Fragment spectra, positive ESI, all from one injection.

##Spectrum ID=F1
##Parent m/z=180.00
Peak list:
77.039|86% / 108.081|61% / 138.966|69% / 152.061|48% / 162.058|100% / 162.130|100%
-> Reads as inorganic or metal-containing ion. A better scan would help confirm this. RT = 5.1 min

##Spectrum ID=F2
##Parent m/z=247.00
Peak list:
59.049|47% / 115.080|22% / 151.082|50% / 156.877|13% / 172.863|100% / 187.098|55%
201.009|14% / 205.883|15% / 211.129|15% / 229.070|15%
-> Reads as inorganic or metal-containing ion. A better scan would help confirm this. RT = 5.2 min

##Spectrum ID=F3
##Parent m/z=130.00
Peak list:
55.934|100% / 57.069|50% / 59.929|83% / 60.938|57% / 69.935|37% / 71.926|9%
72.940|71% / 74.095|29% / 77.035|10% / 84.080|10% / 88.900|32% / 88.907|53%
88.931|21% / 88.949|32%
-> Reads as inorganic or metal-containing ion. A better scan would help confirm this. RT = 5.1 min

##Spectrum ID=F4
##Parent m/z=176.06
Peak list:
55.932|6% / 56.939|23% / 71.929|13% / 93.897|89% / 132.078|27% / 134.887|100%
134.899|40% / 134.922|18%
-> Reads as inorganic or metal-containing ion. A better scan would help confirm this. RT = 5.2 min

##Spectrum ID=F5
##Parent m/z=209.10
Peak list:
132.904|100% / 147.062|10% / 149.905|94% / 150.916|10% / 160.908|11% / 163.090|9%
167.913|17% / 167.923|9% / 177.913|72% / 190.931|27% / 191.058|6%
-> Reads as inorganic or metal-containing ion. RT = 5.2 min

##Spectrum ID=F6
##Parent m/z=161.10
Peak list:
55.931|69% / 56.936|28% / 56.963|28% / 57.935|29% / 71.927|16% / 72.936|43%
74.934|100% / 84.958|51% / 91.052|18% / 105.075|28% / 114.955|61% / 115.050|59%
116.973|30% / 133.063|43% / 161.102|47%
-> Reads as inorganic or metal-containing ion. A better scan would help confirm this. RT = 5.2 min

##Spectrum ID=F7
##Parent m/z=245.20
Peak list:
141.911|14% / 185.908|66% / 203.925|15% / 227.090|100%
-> Reads as inorganic or metal-containing ion. A better scan would help confirm this. RT = 5.1 min

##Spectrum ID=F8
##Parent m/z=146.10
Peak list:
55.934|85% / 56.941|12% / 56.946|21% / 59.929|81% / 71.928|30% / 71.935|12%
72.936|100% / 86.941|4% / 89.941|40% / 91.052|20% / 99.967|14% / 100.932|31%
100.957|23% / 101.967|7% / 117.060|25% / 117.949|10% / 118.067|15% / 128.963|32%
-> Reads as inorganic or metal-containing ion. RT = 5.2 min

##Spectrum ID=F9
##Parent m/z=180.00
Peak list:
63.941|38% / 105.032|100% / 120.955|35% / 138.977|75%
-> Reads as inorganic or metal-containing ion. A better scan would help confirm this. RT = 5.2 min

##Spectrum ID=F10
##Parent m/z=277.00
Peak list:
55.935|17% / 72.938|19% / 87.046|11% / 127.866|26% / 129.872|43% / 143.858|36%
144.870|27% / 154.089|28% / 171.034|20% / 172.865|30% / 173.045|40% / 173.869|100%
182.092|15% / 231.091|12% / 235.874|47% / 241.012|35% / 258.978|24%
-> Reads as inorganic or metal-containing ion. A better scan would help confirm this. RT = 5.2 min

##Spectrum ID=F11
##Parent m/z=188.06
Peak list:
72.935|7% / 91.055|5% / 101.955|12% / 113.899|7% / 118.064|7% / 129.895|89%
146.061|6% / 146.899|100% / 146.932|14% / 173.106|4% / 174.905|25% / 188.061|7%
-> Reads as inorganic or metal-containing ion. RT = 5.2 min

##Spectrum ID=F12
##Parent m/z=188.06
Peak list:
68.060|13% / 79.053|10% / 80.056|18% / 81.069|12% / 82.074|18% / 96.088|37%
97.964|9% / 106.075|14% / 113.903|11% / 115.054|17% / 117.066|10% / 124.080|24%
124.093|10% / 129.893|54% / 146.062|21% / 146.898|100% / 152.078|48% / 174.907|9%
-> Reads as inorganic or metal-containing ion. A better scan would help confirm this. RT = 5.2 min

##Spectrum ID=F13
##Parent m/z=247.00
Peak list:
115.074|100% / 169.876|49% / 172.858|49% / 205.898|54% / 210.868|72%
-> Reads as inorganic or metal-containing ion. A better scan would help confirm this. RT = 5.1 min

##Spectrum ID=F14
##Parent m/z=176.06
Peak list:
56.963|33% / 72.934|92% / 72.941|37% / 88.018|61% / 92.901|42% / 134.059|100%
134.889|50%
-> Reads as inorganic or metal-containing ion. A better scan would help confirm this. RT = 5.2 min

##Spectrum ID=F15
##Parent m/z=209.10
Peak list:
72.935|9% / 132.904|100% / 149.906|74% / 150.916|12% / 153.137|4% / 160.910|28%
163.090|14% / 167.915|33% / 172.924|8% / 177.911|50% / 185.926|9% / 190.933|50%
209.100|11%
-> Reads as inorganic or metal-containing ion. RT = 5.1 min

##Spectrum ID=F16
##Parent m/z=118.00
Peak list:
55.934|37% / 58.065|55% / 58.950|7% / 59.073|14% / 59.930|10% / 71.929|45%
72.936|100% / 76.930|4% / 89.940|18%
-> Reads as inorganic or metal-containing ion. RT = 5.2 min

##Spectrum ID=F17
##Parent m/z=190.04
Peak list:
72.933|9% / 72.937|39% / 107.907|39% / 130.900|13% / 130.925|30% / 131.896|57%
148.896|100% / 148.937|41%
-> Reads as inorganic or metal-containing ion. RT = 5.2 min

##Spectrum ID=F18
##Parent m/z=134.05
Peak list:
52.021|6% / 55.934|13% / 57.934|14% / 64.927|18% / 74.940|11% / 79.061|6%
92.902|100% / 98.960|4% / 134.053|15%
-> Reads as inorganic or metal-containing ion. RT = 5.2 min

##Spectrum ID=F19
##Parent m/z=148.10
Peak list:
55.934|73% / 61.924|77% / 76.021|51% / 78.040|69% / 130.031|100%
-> Reads as inorganic or metal-containing ion. A better scan would help confirm this. RT = 5.2 min

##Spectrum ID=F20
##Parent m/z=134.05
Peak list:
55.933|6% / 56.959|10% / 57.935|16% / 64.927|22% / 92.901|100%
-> Reads as inorganic or metal-containing ion. RT = 5.2 min

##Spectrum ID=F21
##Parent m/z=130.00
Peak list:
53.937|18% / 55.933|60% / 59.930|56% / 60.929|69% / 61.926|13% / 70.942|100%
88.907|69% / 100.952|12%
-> Reads as inorganic or metal-containing ion. A better scan would help confirm this. RT = 5.2 min

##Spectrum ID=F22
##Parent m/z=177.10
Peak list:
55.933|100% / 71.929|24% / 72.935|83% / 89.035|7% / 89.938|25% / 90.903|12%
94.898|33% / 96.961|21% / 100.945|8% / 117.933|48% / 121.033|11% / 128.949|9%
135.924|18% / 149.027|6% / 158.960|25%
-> Reads as inorganic or metal-containing ion. RT = 5.2 min

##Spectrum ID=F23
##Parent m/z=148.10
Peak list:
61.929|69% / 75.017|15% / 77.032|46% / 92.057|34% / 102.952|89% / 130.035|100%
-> Reads as inorganic or metal-containing ion. A better scan would help confirm this. RT = 5.2 min

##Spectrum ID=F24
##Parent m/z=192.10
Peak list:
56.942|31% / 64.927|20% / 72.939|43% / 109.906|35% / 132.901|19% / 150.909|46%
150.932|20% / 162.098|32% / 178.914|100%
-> Reads as inorganic or metal-containing ion. A better scan would help confirm this. RT = 5.2 min

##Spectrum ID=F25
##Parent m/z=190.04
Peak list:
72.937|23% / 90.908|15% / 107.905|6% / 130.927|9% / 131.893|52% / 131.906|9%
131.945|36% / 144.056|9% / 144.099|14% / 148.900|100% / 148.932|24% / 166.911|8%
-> Reads as inorganic or metal-containing ion. RT = 5.2 min

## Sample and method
Sample origin: Mus musculus
MS platform: ABI Sciex 5600 TripleTOF
Study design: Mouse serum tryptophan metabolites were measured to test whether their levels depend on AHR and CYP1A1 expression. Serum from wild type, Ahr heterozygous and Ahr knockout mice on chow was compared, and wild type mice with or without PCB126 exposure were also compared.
Material: serum
Genotype: wild type
Treatment: PCB126
Run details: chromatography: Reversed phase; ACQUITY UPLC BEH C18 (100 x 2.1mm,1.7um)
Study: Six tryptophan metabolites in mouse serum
